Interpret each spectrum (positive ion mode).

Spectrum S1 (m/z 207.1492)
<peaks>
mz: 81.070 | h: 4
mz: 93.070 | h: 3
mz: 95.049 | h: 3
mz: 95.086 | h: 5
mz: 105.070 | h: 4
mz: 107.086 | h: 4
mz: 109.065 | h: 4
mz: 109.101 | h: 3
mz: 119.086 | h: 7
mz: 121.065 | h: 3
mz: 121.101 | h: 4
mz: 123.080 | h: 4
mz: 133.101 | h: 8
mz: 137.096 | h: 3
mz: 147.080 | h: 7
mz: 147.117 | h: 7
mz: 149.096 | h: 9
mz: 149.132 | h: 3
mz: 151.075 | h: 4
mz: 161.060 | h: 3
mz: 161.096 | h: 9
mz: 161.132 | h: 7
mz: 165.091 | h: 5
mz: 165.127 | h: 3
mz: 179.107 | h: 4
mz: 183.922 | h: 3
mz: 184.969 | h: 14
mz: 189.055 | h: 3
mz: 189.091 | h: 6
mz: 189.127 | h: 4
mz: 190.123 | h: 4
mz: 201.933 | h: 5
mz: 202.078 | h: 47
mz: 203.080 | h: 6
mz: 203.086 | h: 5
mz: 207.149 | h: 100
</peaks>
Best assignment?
Low-mass fragments fit 165.127 C11H17O+, 161.132 C12H17+, 149.132 C11H17+, 149.096 C10H13O+, 147.117 C11H15+, 133.101 C10H13+, 121.065 C8H9O+, 119.086 C9H11+, 109.101 C8H13+, 109.065 C7H9O+, 107.086 C8H11+, 105.070 C8H9+, 95.086 C7H11+, 95.049 C6H7O+, 93.070 C7H9+, 81.070 C6H9+. Elutes at 155 s.

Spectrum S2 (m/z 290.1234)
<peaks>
mz: 60.044 | h: 3
mz: 72.081 | h: 2
mz: 83.049 | h: 2
mz: 84.044 | h: 6 | ann: C4H6NO+
mz: 86.096 | h: 3
mz: 95.086 | h: 2
mz: 96.044 | h: 4 | ann: C5H6NO+
mz: 97.028 | h: 2
mz: 98.060 | h: 7 | ann: C5H8NO+
mz: 101.060 | h: 3
mz: 109.028 | h: 3
mz: 113.060 | h: 2
mz: 126.055 | h: 24 | ann: C6H8NO2+
mz: 126.091 | h: 3
mz: 127.075 | h: 3
mz: 138.055 | h: 100 | ann: C7H8NO2+
mz: 144.065 | h: 23 | ann: C6H10NO3+
mz: 158.060 | h: 3
mz: 168.065 | h: 22 | ann: C8H10NO3+
mz: 169.086 | h: 11 | ann: C9H13O3+
mz: 172.133 | h: 7 | ann: C9H18NO2+
mz: 186.076 | h: 14 | ann: C8H12NO4+
mz: 202.078 | h: 88
mz: 203.080 | h: 8
mz: 203.086 | h: 11
mz: 227.128 | h: 5
mz: 230.129 | h: 3
mz: 272.092 | h: 2
mz: 272.139 | h: 3
mz: 272.164 | h: 5
mz: 273.123 | h: 2
</peaks>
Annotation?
Ion C12H20NO7+, likely [M+H]+ of C12H19NO7; structure open. Estimated probability 0.74. Elutes at 156 s.
Ranked candidates for C12H19NO7 [M+H]+: 0.09 CC(=O)N(C(=O)C1CC1)C1C(O)OC(CO)C(O)C1O (in silico); 0.07 C=C(C)C(=O)OC1OC(CO)C(O)C(O)C1NC(C)=O; 0.04 C=C(C)C(=O)OCC1OC(O)C(NC(C)=O)C(O)C1O; 0.80 none of these

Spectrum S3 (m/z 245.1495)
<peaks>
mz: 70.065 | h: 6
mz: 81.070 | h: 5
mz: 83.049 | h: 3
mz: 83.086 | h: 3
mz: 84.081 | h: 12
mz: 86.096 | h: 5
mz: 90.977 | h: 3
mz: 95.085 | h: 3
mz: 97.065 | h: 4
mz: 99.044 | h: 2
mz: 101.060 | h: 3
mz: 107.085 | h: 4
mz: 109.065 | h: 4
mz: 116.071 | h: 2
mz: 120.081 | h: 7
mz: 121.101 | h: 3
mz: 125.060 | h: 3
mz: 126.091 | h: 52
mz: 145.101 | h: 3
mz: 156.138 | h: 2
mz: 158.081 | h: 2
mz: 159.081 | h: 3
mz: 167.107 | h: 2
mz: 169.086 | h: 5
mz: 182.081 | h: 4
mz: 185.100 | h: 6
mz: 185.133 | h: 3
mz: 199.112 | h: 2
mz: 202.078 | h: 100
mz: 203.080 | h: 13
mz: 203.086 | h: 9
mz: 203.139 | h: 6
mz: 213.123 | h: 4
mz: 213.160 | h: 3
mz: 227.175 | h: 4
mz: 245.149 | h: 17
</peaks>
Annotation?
Composition C11H21N2O4+; not identified further. This scan alone may not settle the call. Elutes at 156 s.

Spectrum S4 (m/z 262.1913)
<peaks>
mz: 72.044 | h: 1 | ann: C3H6NO+
mz: 72.081 | h: 6 | ann: C4H10N+
mz: 73.084 | h: 2
mz: 84.044 | h: 1 | ann: C4H6NO+
mz: 84.960 | h: 1
mz: 85.048 | h: 1
mz: 86.096 | h: 1 | ann: C5H12N+
mz: 114.091 | h: 5 | ann: C6H12NO+
mz: 130.050 | h: 1
mz: 130.086 | h: 2
mz: 131.053 | h: 1
mz: 132.102 | h: 4
mz: 133.105 | h: 4
mz: 149.107 | h: 11 | ann: C9H13N2+
mz: 169.086 | h: 1
mz: 192.102 | h: 1
mz: 199.116 | h: 1
mz: 202.078 | h: 5
mz: 203.081 | h: 1
mz: 203.086 | h: 1
mz: 245.121 | h: 1
mz: 262.191 | h: 100 | ann: C15H24N3O+ (precursor)
</peaks>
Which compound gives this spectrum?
Best ion formula, uncertain: C15H24N3O+. Estimated probability 0.51. Elutes at 157 s.

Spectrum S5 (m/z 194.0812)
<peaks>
mz: 45.033 | h: 49 | ann: C2H5O+
mz: 57.034 | h: 4 | ann: C3H5O+
mz: 59.049 | h: 9 | ann: C3H7O+
mz: 70.065 | h: 6 | ann: C4H8N+
mz: 81.070 | h: 5 | ann: C6H9+
mz: 83.086 | h: 4
mz: 89.060 | h: 100 | ann: C4H9O2+
mz: 93.070 | h: 13 | ann: C7H9+
mz: 95.049 | h: 5 | ann: C6H7O+ loss of C4H5NO2
mz: 95.085 | h: 8 | ann: C7H11+ loss of C3HNO3
mz: 107.070 | h: 5
mz: 107.085 | h: 16 | ann: C8H11+ loss of C2HNO3
mz: 109.065 | h: 8 | ann: C7H9O+ loss of C3H3NO2
mz: 109.101 | h: 6
mz: 111.080 | h: 11 | ann: C7H11O+ loss of C3HNO2
mz: 119.085 | h: 8 | ann: C9H11+ loss of CHNO3
mz: 121.065 | h: 7 | ann: C8H9O+ loss of C2H3NO2
mz: 121.101 | h: 14
mz: 123.080 | h: 5
mz: 131.086 | h: 6
mz: 133.086 | h: 29
mz: 135.080 | h: 21 | ann: C9H11O+ loss of CHNO2
mz: 135.117 | h: 11
mz: 137.060 | h: 9 | ann: C8H9O2+ loss of C2H3NO
mz: 137.096 | h: 20
mz: 138.066 | h: 51
mz: 139.075 | h: 5 | ann: C8H11O2+ loss of C2HNO
mz: 149.096 | h: 23
mz: 149.132 | h: 7
mz: 153.091 | h: 16
mz: 153.127 | h: 5
mz: 159.117 | h: 9
mz: 177.091 | h: 15
mz: 177.102 | h: 7
mz: 177.127 | h: 10
mz: 178.123 | h: 17
</peaks>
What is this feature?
Best ion formula, uncertain: C10H12NO3+. Estimated probability 0.89. Elutes at 157 s.

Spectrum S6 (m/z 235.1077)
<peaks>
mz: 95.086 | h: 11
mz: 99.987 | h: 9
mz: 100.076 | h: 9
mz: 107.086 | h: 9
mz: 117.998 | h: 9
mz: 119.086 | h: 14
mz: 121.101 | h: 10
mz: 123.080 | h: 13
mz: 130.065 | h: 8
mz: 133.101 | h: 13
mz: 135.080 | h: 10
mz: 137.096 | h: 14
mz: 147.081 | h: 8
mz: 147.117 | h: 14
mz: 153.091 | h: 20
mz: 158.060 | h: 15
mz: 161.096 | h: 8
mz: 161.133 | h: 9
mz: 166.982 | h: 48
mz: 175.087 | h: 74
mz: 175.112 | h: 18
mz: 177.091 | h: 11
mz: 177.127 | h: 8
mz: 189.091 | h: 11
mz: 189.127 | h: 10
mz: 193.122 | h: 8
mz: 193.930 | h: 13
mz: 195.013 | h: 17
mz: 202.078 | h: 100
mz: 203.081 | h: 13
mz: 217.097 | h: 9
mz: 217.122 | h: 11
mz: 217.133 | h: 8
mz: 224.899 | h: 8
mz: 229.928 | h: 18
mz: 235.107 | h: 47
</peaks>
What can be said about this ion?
Ion C12H15N2O3+, likely [M+H]+ of C12H14N2O3; structure open. Elutes at 158 s.

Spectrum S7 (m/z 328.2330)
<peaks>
mz: 59.049 | h: 3
mz: 72.081 | h: 2
mz: 89.060 | h: 100 | ann: C4H9O2+
mz: 98.984 | h: 22
mz: 130.086 | h: 2
mz: 133.086 | h: 73 | ann: C6H13O3+
mz: 136.076 | h: 10
mz: 138.055 | h: 5
mz: 151.097 | h: 3
mz: 166.050 | h: 9
mz: 177.112 | h: 25 | ann: C8H17O4+
mz: 195.123 | h: 5 | ann: C8H19O5+
mz: 202.078 | h: 34
mz: 203.081 | h: 4
mz: 203.086 | h: 4
mz: 239.149 | h: 4 | ann: C10H23O6+ loss of C4H11NO
mz: 283.175 | h: 95 | ann: C12H27O7+ loss of C2H7N
mz: 284.179 | h: 3
mz: 310.165 | h: 4
mz: 328.235 | h: 6 | ann: C14H34NO7+ (precursor)
</peaks>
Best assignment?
[M+NH4]+ of C14H30O7; best candidate, uncertain: CCOCCOCCOCCOCCOCCOCCO. Likely class: Organooxygen compounds. Estimated probability 0.60. Elutes at 160 s.
Ranked candidates for C14H30O7 [M+NH4]+: 0.60 CCOCCOCCOCCOCCOCCOCCO; 0.40 none of these

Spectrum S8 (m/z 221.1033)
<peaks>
mz: 57.034 | h: 14 | ann: C3H5O+
mz: 67.054 | h: 5 | ann: C5H7+
mz: 69.034 | h: 6 | ann: C4H5O+
mz: 69.070 | h: 14 | ann: C5H9+
mz: 71.049 | h: 4 | ann: C4H7O+
mz: 81.070 | h: 6 | ann: C6H9+
mz: 85.065 | h: 29 | ann: C5H9O+
mz: 86.060 | h: 11 | ann: C4H8NO+
mz: 90.977 | h: 36
mz: 93.070 | h: 4 | ann: C7H9+
mz: 95.085 | h: 18 | ann: C7H11+
mz: 97.065 | h: 5 | ann: C6H9O+
mz: 105.070 | h: 6 | ann: C8H9+
mz: 107.086 | h: 5 | ann: C8H11+
mz: 109.065 | h: 4 | ann: C7H9O+
mz: 109.101 | h: 31 | ann: C8H13+
mz: 119.085 | h: 6
mz: 121.101 | h: 7
mz: 123.080 | h: 9
mz: 133.101 | h: 8
mz: 137.046 | h: 100 | ann: C5H5N4O+ loss of C5H8O
mz: 137.096 | h: 21
mz: 147.080 | h: 5
mz: 147.117 | h: 6
mz: 161.060 | h: 4
mz: 161.096 | h: 13
mz: 163.112 | h: 9
mz: 175.112 | h: 9
mz: 179.107 | h: 4
mz: 191.072 | h: 8
mz: 200.077 | h: 8
mz: 202.078 | h: 29
mz: 203.086 | h: 5
mz: 203.107 | h: 6
mz: 203.118 | h: 6
mz: 221.103 | h: 83 | ann: C10H13N4O2+ (precursor)
</peaks>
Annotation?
Ion C10H13N4O2+, likely [M+H]+ of C10H12N4O2; structure open. Likely class: Imidazopyrimidines. This scan alone may not settle the call. Estimated probability 0.76. Elutes at 160 s.
Ranked candidates for C10H12N4O2 [M+H]+: 0.10 CCC(=O)CCn1cnc2c(=O)[nH]cnc21 (in silico); 0.90 none of these

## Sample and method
Source given for the study: environmental samples
Run details: material: algae extract; method: laboratory 19; extract: PPL solid-phase extraction
Study: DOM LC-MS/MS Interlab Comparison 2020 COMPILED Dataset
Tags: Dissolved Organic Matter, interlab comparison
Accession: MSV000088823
